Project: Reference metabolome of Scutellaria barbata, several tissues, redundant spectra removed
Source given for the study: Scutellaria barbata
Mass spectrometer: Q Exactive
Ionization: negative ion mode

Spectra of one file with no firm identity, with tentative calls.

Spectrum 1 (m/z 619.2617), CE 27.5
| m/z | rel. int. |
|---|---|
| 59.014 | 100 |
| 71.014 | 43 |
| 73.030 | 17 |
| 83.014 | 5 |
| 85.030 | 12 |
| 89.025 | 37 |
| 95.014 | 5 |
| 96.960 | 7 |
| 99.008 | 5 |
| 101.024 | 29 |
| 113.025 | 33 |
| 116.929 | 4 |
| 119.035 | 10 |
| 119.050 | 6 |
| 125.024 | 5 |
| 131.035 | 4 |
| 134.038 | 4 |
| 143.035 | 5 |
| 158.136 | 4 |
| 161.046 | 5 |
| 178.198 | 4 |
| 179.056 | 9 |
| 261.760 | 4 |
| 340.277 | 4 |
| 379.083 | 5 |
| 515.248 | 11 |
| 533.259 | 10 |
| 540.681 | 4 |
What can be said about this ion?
Ion C28H43O15-, likely [M-H]- of C28H44O15; structure open.
Peak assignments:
m/z 59.014 C2H3O2-
m/z 71.014 C3H3O2-
m/z 73.030 C3H5O2-
m/z 83.014 C4H3O2-
m/z 85.030 C4H5O2-
m/z 89.025 C3H5O3-
m/z 95.014 C5H3O2-
m/z 99.008 C4H3O3-
m/z 101.024 C4H5O3-
m/z 113.025 C5H5O3-
m/z 119.035 C4H7O4-
m/z 119.050 C8H7O-
m/z 125.024 C6H5O3-
m/z 131.035 C5H7O4-
m/z 143.035 C6H7O4-
m/z 161.046 C6H9O5-
m/z 179.056 C6H11O6-

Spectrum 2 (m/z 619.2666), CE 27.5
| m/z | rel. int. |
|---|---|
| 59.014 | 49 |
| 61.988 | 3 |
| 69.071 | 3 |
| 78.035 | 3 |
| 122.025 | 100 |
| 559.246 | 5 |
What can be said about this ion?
Tentative composition C34H39N2O9-.
Peak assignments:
m/z 59.014 C2H3O2-
m/z 122.025 C6H4NO2-
m/z 559.246 C32H35N2O7-

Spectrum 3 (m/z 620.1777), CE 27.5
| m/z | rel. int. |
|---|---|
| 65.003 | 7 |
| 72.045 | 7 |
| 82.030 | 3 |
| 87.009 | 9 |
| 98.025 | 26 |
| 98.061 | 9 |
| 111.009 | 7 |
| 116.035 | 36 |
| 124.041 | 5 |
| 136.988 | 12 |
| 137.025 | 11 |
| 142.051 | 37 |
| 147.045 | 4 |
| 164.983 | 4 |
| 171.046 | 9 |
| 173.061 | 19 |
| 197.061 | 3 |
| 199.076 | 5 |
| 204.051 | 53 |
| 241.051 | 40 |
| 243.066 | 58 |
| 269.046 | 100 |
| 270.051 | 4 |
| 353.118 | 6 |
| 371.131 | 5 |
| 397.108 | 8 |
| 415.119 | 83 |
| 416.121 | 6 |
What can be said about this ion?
Tentative composition C32H30NO12-.
Peak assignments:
m/z 65.003 C4HO-
m/z 72.045 C3H6NO-
m/z 87.009 C3H3O3-
m/z 98.025 C4H4NO2-
m/z 98.061 C5H8NO-
m/z 111.009 C5H3O3-
m/z 116.035 C4H6NO3-
m/z 124.041 C6H6NO2-
m/z 137.025 C7H5O3-
m/z 142.051 C6H8NO3-
m/z 171.046 C11H7O2-
m/z 173.061 C11H9O2-
m/z 199.076 C13H11O2-
m/z 204.051 C7H10NO6-
m/z 241.051 C14H9O4-
m/z 243.066 C14H11O4-
m/z 269.046 C15H9O5-
m/z 353.118 C24H17O3-
m/z 397.108 C25H17O5-
m/z 415.119 C25H19O6-
